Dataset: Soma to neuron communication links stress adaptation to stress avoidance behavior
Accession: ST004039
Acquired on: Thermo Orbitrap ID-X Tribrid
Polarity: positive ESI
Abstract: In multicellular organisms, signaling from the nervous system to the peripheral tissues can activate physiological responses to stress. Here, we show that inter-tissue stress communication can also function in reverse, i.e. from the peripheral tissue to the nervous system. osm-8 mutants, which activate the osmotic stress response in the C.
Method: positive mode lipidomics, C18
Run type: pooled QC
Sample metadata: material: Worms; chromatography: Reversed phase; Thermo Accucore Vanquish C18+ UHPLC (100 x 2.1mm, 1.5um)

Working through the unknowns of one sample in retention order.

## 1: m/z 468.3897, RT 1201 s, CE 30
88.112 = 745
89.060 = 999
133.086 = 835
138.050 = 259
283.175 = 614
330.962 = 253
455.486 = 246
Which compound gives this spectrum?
Ion formula probably C24H54NO7+. Class: Organooxygen compounds. Estimated probability 0.77.
Fragment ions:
  283.175 C12H27O7+

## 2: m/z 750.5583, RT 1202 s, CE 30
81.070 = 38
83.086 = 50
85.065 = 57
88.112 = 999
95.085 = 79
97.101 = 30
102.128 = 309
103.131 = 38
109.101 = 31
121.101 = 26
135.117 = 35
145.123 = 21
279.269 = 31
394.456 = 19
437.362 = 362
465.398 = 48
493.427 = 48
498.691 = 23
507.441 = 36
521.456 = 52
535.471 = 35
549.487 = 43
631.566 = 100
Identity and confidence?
By mass alone: 102.128 C6H16N+, 95.085 C7H11+, 88.112 C5H14N+, 85.065 C5H9O+. Candidate ion formulas, none certain: C47H77NO4P+, score 0.12. The spectrum may be mixed.

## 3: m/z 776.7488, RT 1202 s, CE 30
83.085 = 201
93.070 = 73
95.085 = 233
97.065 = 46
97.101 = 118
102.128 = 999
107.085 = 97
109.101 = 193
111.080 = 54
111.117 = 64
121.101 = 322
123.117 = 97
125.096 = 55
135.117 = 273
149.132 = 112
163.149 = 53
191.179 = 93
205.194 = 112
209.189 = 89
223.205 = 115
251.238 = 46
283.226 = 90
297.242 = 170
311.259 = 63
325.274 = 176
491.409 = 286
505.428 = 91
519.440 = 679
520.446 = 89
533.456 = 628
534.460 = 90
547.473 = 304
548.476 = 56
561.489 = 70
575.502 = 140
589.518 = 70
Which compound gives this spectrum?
By mass alone: 149.132 C11H17+, 135.117 C10H15+, 125.096 C8H13O+, 123.117 C9H15+, 121.101 C9H13+, 111.080 C7H11O+, 109.101 C8H13+, 107.085 C8H11+, 102.128 C6H16N+, 97.101 C7H13+, 95.085 C7H11+, 93.070 C7H9+, 83.085 C6H11+. The spectrum may be mixed.

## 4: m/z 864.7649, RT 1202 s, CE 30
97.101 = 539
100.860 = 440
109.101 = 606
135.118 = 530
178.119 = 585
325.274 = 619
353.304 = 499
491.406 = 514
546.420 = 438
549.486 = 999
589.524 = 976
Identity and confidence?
Ion formula probably C53H102NO7+.
Fragment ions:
  549.486 C35H65O4+
  353.304 C22H41O3+
  325.274 C20H37O3+
  109.101 C8H13+
  97.101 C7H13+

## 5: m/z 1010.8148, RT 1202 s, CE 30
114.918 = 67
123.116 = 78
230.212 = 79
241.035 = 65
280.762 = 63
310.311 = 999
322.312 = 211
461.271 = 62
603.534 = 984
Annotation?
Likely formula C59H112NO9P ([M+H]+, ion C59H113NO9P+). Class: Glycerophospholipids. Estimated probability 0.96.
Fragment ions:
  603.534 C39H71O4+
  310.311 C20H40NO+
  123.116 C9H15+
Candidates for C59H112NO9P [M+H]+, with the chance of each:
  CCCCCCCCC=CCCCCCCCC(=O)OCC(COP(=O)(O)OCCNC(=O)CCCCCCCCCCCCCCCCC)OC(=O)CCCCCCCC=CCCCCCCCC, p=0.15
  CCCCCC=CCC=CCCCCCCCCCCCC(=O)OCC(COP(=O)(O)OCCNC(=O)CCCCCCCCCCCCCCCCC)OC(=O)CCCCCCCCCCCCC, p=0.03
  something else, p=0.82

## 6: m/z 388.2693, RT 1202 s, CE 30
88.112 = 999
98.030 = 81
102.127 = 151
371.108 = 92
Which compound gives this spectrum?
Ion formula probably C20H38NO6+. A better scan would help confirm this. Estimated probability 0.77.
Fragment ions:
  102.127 C6H16N+
  88.112 C5H14N+

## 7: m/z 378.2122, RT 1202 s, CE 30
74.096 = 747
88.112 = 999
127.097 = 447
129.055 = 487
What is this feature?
Ion formula probably C17H32NO8+. A better scan would help confirm this. Estimated probability 0.88.
Fragment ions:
  129.055 C6H9O3+
  88.112 C5H14N+
  74.096 C4H12N+

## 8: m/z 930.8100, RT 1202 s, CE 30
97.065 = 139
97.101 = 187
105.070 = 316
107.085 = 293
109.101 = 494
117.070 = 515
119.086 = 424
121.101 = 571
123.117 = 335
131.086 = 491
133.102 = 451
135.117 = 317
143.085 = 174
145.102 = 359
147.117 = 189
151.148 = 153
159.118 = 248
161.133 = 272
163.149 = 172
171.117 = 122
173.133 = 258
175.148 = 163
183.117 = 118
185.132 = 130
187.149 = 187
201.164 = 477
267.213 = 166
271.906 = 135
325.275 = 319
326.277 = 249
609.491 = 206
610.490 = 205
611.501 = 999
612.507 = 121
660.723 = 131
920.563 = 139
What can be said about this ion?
By mass alone: 173.133 C13H17+, 151.148 C11H19+, 143.085 C11H11+, 135.117 C10H15+, 123.117 C9H15+, 121.101 C9H13+, 119.086 C9H11+, 117.070 C9H9+, 109.101 C8H13+, 107.085 C8H11+, 105.070 C8H9+, 97.101 C7H13+, 97.065 C6H9O+. The spectrum may be mixed.
